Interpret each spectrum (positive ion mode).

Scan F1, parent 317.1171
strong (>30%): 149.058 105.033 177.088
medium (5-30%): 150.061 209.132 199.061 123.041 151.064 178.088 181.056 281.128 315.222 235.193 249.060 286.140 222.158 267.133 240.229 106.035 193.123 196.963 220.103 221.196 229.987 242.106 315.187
Ion formula probably C19H18NaO3+. Another ion of the same compound would help confirm this. Confidence 0.59. RT 273 s.
Peak assignments: 105.033 C7H5O+; 123.041 C5H8NaO2+ (loss of C14H10O); 209.132 C16H17+ (loss of C3HNaO3)

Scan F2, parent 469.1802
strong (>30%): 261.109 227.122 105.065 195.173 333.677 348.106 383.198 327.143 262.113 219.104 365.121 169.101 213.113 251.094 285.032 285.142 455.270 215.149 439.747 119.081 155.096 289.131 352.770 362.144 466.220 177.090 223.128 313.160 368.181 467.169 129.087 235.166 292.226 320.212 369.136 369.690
Ion formula probably C24H30NaO8+. This scan alone may not settle the call. RT 292 s.

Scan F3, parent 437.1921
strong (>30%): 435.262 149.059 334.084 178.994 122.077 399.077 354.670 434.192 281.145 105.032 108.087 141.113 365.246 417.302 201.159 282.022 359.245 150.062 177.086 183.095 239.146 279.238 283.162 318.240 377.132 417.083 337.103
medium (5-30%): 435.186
Ion formula probably C24H30NaO6+. Another ion of the same compound would help confirm this. RT 324 s.

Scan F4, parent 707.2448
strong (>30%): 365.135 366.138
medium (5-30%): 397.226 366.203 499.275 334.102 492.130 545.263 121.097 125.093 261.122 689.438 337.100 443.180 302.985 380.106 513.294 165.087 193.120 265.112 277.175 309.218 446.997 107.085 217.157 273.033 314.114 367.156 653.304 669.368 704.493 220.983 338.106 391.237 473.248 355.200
Ion formula probably C32H44NaO16+. This scan alone may not settle the call. Confidence 0.70. RT 339 s.
Peak assignments: 107.085 C8H11+; 125.093 C6H14NaO+; 165.087 C8H14NaO2+; 261.122 C17H18NaO+; 277.175 C15H26NaO3+; 391.237 C30H31+

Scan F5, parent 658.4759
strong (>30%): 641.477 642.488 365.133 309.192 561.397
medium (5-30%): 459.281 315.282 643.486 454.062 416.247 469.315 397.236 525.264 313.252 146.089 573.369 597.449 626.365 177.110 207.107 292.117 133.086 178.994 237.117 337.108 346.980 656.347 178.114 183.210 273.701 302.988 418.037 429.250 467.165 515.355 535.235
Ion formula probably C32H68NO12+. The call may need more than this one scan. RT 394 s.

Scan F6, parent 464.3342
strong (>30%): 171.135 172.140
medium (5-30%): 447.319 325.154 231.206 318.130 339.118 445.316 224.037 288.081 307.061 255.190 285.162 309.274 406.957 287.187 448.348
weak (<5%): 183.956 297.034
C25H47NNaO5+; most likely C25H47NO5 as [M+Na]+. No structure assigned. Another ion of the same compound would help confirm this. Confidence 0.72. RT 441 s.
Peak assignments: 171.135 C10H19O2+; 255.190 C13H28NaO3+; 285.162 C13H26NaO5+ (loss of C12H21N); 287.187 C15H27O5+ (loss of C10H20NNa)

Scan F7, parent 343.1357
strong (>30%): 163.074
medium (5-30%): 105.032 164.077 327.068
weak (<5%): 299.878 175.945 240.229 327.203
C16H23O8+; most likely C16H22O8 as [M+H]+. No structure assigned. This scan alone may not settle the call. Confidence 0.71. RT 546 s.
Peak assignments: 105.032 C7H5O+; 163.074 C10H11O2+ (loss of C6H12O6)

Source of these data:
Sample origin: Homo sapiens
Mass spectrometer: maXis
Material: skin swab
Title: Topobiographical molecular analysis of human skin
